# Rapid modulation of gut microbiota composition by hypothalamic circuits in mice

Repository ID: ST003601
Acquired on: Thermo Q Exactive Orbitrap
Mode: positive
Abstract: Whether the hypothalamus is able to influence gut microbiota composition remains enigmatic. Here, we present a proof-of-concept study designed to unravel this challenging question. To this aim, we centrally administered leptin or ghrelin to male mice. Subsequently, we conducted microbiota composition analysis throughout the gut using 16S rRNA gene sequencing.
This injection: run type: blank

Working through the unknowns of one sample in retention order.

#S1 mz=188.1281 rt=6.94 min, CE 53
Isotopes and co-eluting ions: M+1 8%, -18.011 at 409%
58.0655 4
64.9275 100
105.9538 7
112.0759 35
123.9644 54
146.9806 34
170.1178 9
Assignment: Composition C9H18NO3+; not identified further. Another ion of the same compound would help confirm this. Some main peaks are unassigned, so the spectrum may be mixed.

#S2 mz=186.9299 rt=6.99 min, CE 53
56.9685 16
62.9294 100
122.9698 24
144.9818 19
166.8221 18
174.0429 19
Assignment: Reads as inorganic or metal-containing ion.

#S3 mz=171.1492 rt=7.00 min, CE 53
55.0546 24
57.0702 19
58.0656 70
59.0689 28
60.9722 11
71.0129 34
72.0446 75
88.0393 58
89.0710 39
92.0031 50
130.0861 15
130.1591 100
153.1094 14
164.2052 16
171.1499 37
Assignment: Ion C9H19N2O+, likely [M+H]+ of C9H18N2O; structure open. Some main peaks are unassigned, so the spectrum may be mixed. The spectrum may be mixed.

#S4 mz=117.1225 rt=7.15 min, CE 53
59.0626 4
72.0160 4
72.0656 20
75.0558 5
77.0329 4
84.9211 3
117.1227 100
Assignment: Mass differences fit C2H7N to 72.0656.

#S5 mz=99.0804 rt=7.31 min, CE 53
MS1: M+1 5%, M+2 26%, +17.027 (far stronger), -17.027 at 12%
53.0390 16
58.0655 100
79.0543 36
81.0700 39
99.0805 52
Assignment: Composition C6H11O+; not identified further.

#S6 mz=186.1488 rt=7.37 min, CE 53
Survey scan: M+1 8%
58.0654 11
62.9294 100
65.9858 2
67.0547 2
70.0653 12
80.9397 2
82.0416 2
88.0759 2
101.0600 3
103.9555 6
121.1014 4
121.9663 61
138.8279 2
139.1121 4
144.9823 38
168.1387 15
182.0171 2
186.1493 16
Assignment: Ion C10H20NO2+, likely [M+H]+ of C10H19NO2; structure open. Some main peaks are unassigned, so the spectrum may be mixed.

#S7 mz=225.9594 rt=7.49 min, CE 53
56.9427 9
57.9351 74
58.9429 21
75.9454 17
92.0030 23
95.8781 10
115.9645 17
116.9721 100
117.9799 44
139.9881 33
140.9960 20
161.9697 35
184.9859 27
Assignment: Reads as inorganic or metal-containing ion.

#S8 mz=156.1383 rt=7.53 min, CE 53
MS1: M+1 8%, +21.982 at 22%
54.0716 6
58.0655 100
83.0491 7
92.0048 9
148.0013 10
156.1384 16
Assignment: Ion C9H18NO+, likely [M+H]+ of C9H17NO; structure open.
Assigned peaks: 58.0655: C3H8N+ (C6H10O lost); 83.0491: C5H7O+ (C4H11N lost); 156.1384: precursor
Candidates for C9H17NO [M+H]+, with the chance of each: Triacetonamine, CC1(C)CC(=O)CC(C)(C)N1: 0.16; other: 0.84

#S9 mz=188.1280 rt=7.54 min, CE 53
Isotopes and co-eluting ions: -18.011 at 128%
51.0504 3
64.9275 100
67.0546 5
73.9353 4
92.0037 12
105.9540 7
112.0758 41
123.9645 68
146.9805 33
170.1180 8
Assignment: Composition C9H18NO3+; not identified further. Another ion of the same compound would help confirm this. Some main peaks are unassigned, so the spectrum may be mixed.

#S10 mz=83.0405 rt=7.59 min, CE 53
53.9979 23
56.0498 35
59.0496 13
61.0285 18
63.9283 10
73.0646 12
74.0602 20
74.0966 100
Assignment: Not annotated. The spectrum may be mixed.

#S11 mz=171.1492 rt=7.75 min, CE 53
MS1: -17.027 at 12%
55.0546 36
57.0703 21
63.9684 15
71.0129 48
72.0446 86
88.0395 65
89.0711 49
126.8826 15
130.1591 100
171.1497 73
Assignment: Composition C9H19N2O+; not identified further. Another ion of the same compound would help confirm this.

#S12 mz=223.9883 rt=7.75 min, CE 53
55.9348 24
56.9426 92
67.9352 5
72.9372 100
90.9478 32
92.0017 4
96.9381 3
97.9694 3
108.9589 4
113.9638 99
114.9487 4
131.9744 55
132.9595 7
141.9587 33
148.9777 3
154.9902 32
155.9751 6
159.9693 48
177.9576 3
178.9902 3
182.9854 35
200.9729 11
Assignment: Reads as inorganic or metal-containing ion. The spectrum may be mixed.

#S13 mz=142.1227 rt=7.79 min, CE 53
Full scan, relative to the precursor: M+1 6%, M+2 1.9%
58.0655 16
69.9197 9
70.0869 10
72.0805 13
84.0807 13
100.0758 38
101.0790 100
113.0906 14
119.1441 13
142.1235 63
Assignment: Composition C8H16NO+; not identified further. This scan alone may not settle the call.

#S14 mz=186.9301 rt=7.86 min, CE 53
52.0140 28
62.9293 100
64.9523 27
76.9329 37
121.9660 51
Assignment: Reads as inorganic or metal-containing ion.

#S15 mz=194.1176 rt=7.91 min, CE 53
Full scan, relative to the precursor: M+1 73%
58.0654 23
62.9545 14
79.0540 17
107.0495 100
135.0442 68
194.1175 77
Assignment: Mass differences fit C3H9N to 135.0442.

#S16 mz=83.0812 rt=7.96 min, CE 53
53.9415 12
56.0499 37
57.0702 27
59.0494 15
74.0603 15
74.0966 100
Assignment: No confident match or formula. The spectrum may be mixed.

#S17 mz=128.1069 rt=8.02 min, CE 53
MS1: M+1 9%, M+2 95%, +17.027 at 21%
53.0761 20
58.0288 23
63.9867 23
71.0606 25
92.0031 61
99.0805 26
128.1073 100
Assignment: Best ion formula, uncertain: C7H14NO+.

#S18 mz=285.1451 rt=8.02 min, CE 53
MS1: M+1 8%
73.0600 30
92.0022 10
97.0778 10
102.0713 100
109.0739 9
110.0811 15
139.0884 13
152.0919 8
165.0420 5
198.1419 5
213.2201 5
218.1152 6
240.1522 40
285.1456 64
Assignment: Mass differences fit C6H10O4 to 139.0884.

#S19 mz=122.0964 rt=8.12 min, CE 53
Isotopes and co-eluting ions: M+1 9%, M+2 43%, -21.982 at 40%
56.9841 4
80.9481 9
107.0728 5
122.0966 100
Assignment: Ion C8H12N+, likely [M+H]+ of C8H11N; structure open.

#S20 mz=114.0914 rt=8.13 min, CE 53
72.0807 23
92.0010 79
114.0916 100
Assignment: Composition C6H12NO+; not identified further. Another ion of the same compound would help confirm this.

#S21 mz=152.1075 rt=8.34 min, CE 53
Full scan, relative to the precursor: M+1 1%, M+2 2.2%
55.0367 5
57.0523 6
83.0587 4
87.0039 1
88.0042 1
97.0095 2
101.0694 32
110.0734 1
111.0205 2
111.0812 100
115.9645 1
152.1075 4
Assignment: Best ion formula, uncertain: C9H14NO+.
Assigned peaks: 111.0812: C7H11O+ (C2H3N lost); 152.1075: precursor

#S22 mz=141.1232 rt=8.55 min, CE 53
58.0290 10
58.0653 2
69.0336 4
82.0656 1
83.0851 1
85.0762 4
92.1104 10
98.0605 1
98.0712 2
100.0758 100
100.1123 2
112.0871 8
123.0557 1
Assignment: No confident match or formula. The spectrum may be mixed.
